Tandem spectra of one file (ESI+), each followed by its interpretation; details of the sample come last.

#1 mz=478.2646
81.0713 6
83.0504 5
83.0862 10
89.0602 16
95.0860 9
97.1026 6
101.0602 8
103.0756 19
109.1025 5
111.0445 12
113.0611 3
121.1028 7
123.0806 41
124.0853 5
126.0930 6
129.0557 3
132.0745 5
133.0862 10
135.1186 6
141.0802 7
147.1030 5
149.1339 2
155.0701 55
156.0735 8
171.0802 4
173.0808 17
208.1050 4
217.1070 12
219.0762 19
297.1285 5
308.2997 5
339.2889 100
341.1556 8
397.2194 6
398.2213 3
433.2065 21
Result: Precursor loses C2H7N to 433.2065. By mass alone: 135.1186 C10H15+, 121.1028 C9H13+, 109.1025 C8H13+, 97.1026 C7H13+, 89.0602 C4H9O2+, 83.0862 C6H11+, 81.0713 C6H9+. Commonly read as 89.0602 (polyethylene glycol unit), though other structures fit. Candidate ion formulas, none certain: C22H40NO10+ (score 0.44, explains 93%). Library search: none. Observed at 362 s.

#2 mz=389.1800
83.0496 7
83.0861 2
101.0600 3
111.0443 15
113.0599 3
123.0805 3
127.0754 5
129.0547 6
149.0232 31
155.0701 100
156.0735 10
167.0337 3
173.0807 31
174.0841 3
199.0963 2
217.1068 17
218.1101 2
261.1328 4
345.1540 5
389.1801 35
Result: Tentatively 1,4,7,14,17-pentaoxacyclotricosane-8,13,18,23-tetrone, O=C1CCCCC(=O)OCCOC(=O)CCCCC(=O)OCCOCCO1 (C18H28O9, [M+H]+). Estimated probability 0.65. Observed at 365 s.
Peaks: 83.0496 = C5H7O+; 111.0443 = C6H7O2+; 127.0754 = C7H11O2+; 129.0547 = C6H9O3+; 149.0232 = C8H5O3+; 217.1068 = C10H17O5+ (loss of C8H12O4); 345.1540 = C16H25O8+ (loss of C2H4O); 389.1801 = C18H29O9+ precursor
Structure candidates for C18H28O9 [M+H]+, most likely first: 1,4,7,14,17-pentaoxacyclotricosane-8,13,18,23-tetrone, O=C1CCCCC(=O)OCCOC(=O)CCCCC(=O)OCCOCCO1 0.65; something else 0.35

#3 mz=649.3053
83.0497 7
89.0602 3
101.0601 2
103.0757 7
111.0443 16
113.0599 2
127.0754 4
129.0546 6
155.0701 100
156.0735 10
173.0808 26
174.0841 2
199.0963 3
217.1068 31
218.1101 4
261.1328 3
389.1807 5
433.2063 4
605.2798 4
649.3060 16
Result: Best ion formula, uncertain: C30H49O15+. Estimated probability 0.66. Observed at 363 s.
Peaks: 83.0497 = C5H7O+; 103.0757 = C5H11O2+; 111.0443 = C6H7O2+; 127.0754 = C7H11O2+; 129.0546 = C6H9O3+; 217.1068 = C10H17O5+; 389.1807 = C18H29O9+; 649.3060 = C30H49O15+ precursor
Structure candidates for C30H48O15 [M+H]+, most likely first: O=C1CCCCC(=O)OCCOCCOC(=O)CCCCC(=O)OCCOCCOC(=O)CCCCC(=O)OCCOCCO1 (in silico) 0.22; something else 0.78

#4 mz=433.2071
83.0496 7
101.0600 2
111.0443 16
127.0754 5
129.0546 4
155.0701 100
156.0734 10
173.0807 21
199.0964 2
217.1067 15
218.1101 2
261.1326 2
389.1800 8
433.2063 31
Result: Tentatively 1,4,7,14,17,20-hexaoxacyclohexacosane-8,13,21,26-tetrone, O=C1CCCCC(=O)OCCOCCOC(=O)CCCCC(=O)OCCOCCO1 (C20H32O10, [M+H]+). Class: Carboxylic acids and derivatives. Estimated probability 0.67. Observed at 364 s.
Peaks: 83.0496 = C5H7O+; 111.0443 = C6H7O2+; 127.0754 = C7H11O2+; 217.1067 = C10H17O5+; 389.1800 = C18H29O9+ (loss of C2H4O); 433.2063 = C20H33O10+ precursor
Structure candidates for C20H32O10 [M+H]+, most likely first: 1,4,7,14,17,20-hexaoxacyclohexacosane-8,13,21,26-tetrone, O=C1CCCCC(=O)OCCOCCOC(=O)CCCCC(=O)OCCOCCO1 0.67; something else 0.33

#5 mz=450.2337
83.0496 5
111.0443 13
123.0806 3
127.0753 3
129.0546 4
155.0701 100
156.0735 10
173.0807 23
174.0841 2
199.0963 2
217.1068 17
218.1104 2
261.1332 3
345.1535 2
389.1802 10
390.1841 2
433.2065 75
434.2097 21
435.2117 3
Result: Likely 1,4,7,14,17,20-hexaoxacyclohexacosane-8,13,21,26-tetrone, O=C1CCCCC(=O)OCCOCCOC(=O)CCCCC(=O)OCCOCCO1 (C20H32O10, [M+NH4]+). Estimated probability 0.74. Observed at 362 s.
Peaks: 83.0496 = C5H7O+; 111.0443 = C6H7O2+; 217.1068 = C10H17O5+; 389.1802 = C18H29O9+ (loss of C2H7NO); 433.2065 = C20H33O10+ (loss of NH3)
Structure candidates for C20H32O10 [M+NH4]+, most likely first: 1,4,7,14,17,20-hexaoxacyclohexacosane-8,13,21,26-tetrone, O=C1CCCCC(=O)OCCOCCOC(=O)CCCCC(=O)OCCOCCO1 0.74; something else 0.26

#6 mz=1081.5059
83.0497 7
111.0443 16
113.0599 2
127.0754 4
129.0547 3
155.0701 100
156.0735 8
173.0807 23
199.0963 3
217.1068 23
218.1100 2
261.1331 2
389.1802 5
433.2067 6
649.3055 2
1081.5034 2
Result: Best ion formula, uncertain: C50H81O25+. Estimated probability 0.56. Observed at 359 s.
Peaks: 83.0497 = C5H7O+; 111.0443 = C6H7O2+; 127.0754 = C7H11O2+; 217.1068 = C10H17O5+; 1081.5034 = C50H81O25+ precursor

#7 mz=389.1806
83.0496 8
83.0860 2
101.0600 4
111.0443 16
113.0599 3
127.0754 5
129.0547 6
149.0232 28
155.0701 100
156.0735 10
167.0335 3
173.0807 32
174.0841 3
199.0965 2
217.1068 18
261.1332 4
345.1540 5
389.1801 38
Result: Tentatively 1,4,7,14,17-pentaoxacyclotricosane-8,13,18,23-tetrone, O=C1CCCCC(=O)OCCOC(=O)CCCCC(=O)OCCOCCO1 (C18H28O9, [M+H]+). Estimated probability 0.65. Observed at 359 s.
Peaks: 83.0496 = C5H7O+; 111.0443 = C6H7O2+; 127.0754 = C7H11O2+; 129.0547 = C6H9O3+; 149.0232 = C8H5O3+; 217.1068 = C10H17O5+ (loss of C8H12O4); 261.1332 = C12H21O6+ (loss of C6H8O3); 345.1540 = C16H25O8+ (loss of C2H4O); 389.1801 = C18H29O9+ precursor
Structure candidates for C18H28O9 [M+H]+, most likely first: 1,4,7,14,17-pentaoxacyclotricosane-8,13,18,23-tetrone, O=C1CCCCC(=O)OCCOC(=O)CCCCC(=O)OCCOCCO1 0.65; something else 0.35

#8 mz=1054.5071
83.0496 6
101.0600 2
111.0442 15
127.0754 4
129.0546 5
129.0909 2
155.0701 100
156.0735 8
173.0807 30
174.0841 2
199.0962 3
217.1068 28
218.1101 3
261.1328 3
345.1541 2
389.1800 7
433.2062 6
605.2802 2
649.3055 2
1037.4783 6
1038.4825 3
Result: Best ion formula, uncertain: C48H80NO24+. Estimated probability 0.69. Observed at 360 s.
Peaks: 83.0496 = C5H7O+; 111.0442 = C6H7O2+; 127.0754 = C7H11O2+; 129.0546 = C6H9O3+; 217.1068 = C10H17O5+; 1037.4783 = C48H77O24+ (loss of NH3)

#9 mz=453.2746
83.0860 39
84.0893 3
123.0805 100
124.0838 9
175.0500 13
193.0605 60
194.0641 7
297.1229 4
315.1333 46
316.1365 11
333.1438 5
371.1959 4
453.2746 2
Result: Best ion formula, uncertain: C27H37N2O4+. Estimated probability 0.52. Observed at 366 s.
Peaks: 83.0860 = C6H11+; 123.0805 = C8H11O+; 175.0500 = C9H7N2O2+; 193.0605 = C9H9N2O3+; 315.1333 = C17H19N2O4+ (loss of C10H18); 371.1959 = C21H27N2O4+ (loss of C6H10); 453.2746 = C27H37N2O4+ precursor

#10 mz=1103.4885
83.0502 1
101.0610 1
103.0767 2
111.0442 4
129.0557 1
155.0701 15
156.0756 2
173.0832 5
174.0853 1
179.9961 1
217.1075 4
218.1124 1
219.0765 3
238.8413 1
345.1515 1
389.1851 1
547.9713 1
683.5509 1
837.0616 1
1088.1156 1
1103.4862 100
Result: Best ion formula, uncertain: C52H79O25+. A better scan would help confirm this. Estimated probability 0.74. Observed at 365 s.
Peaks: 83.0502 = C5H7O+; 101.0610 = C5H9O2+; 103.0767 = C5H11O2+; 111.0442 = C6H7O2+; 129.0557 = C6H9O3+; 217.1075 = C10H17O5+; 389.1851 = C18H29O9+; 1103.4862 = C52H79O25+ precursor
Structure candidates for C52H78O25 [M+H]+, most likely first: COCC1OC(OC2C(COCc3ccccc3)OC(C)C(OC)C2OC)C(OC)C(OC)C1OC1OC(CO)C(OC2OC(CO)C(OC3OC4COC(c5ccccc5)OC4C(O)C3O)C(O)C2O)C(OC)C1OC 0.11; something else 0.89

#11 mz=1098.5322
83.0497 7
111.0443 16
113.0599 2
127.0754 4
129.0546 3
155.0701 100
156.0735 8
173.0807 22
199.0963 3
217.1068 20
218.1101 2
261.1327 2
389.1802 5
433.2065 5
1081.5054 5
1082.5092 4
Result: C50H84NO25+; most likely C50H80O25 as [M+NH4]+. No structure assigned. Estimated probability 0.75. Observed at 358 s.
Peaks: 83.0497 = C5H7O+; 111.0443 = C6H7O2+; 127.0754 = C7H11O2+; 217.1068 = C10H17O5+; 1081.5054 = C50H81O25+ (loss of NH3)

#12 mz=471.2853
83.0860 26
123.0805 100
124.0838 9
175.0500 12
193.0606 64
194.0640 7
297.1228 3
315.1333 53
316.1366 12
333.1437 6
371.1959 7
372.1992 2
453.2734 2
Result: Best ion formula, uncertain: C27H39N2O5+. Estimated probability 0.52. Observed at 365 s.
Peaks: 83.0860 = C6H11+; 123.0805 = C8H11O+; 175.0500 = C9H7N2O2+; 193.0606 = C9H9N2O3+; 315.1333 = C17H19N2O4+ (loss of C10H20O); 333.1437 = C17H21N2O5+ (loss of C10H18); 371.1959 = C21H27N2O4+ (loss of C6H12O)

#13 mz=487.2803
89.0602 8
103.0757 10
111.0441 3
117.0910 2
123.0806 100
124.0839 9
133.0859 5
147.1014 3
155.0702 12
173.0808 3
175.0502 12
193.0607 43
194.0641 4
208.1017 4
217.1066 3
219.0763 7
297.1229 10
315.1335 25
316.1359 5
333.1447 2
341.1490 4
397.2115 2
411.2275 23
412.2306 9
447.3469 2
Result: Best ion formula, uncertain: C25H44O7P+. Another ion of the same compound would help confirm this. Estimated probability 0.51. Observed at 357 s.
Peaks: 103.0757 = C5H11O2+; 123.0806 = C8H11O+; 315.1335 = C15H24O5P+ (loss of C10H20O2); 411.2275 = C22H36O5P+ (loss of C3H8O2)

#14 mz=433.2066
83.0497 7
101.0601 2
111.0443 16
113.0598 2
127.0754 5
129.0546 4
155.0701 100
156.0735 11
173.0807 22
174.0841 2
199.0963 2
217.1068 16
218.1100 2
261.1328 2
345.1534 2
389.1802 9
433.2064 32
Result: Tentatively 1,4,7,14,17,20-hexaoxacyclohexacosane-8,13,21,26-tetrone, O=C1CCCCC(=O)OCCOCCOC(=O)CCCCC(=O)OCCOCCO1 (C20H32O10, [M+H]+). Estimated probability 0.67. Observed at 358 s.
Peaks: 83.0497 = C5H7O+; 111.0443 = C6H7O2+; 127.0754 = C7H11O2+; 217.1068 = C10H17O5+; 389.1802 = C18H29O9+ (loss of C2H4O); 433.2064 = C20H33O10+ precursor
Structure candidates for C20H32O10 [M+H]+, most likely first: 1,4,7,14,17,20-hexaoxacyclohexacosane-8,13,21,26-tetrone, O=C1CCCCC(=O)OCCOCCOC(=O)CCCCC(=O)OCCOCCO1 0.67; something else 0.33

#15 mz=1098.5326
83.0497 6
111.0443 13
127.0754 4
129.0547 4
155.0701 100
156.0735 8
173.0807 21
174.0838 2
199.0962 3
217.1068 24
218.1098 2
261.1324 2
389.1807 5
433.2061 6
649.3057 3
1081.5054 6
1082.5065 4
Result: C50H84NO25+; most likely C50H80O25 as [M+NH4]+. No structure assigned. Estimated probability 0.75. Observed at 364 s.
Peaks: 83.0497 = C5H7O+; 111.0443 = C6H7O2+; 129.0547 = C6H9O3+; 217.1068 = C10H17O5+; 1081.5054 = C50H81O25+ (loss of NH3); 1082.5065 = C49H80NO25+ (loss of CH4)

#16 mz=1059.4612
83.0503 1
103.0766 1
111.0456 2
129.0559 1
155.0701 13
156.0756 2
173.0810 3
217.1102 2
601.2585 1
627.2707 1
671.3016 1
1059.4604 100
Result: C48H76NaO24+; most likely C48H76O24 as [M+Na]+. No structure assigned. Another ion of the same compound would help confirm this. Estimated probability 0.72. Observed at 360 s.
Peaks: 83.0503 = C5H7O+; 111.0456 = C6H7O2+; 129.0559 = C6H9O3+; 217.1102 = C10H17O5+; 1059.4604 = C48H76NaO24+ precursor

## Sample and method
Organism: Homo sapiens
Mass spectrometer: Q Exactive
Study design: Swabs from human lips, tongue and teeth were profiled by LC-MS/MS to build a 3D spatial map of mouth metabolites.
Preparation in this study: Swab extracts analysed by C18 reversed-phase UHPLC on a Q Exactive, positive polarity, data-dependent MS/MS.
Method: C18 RP-UHPLC, Q Exactive, positive mode
Material: mouth swab
Project: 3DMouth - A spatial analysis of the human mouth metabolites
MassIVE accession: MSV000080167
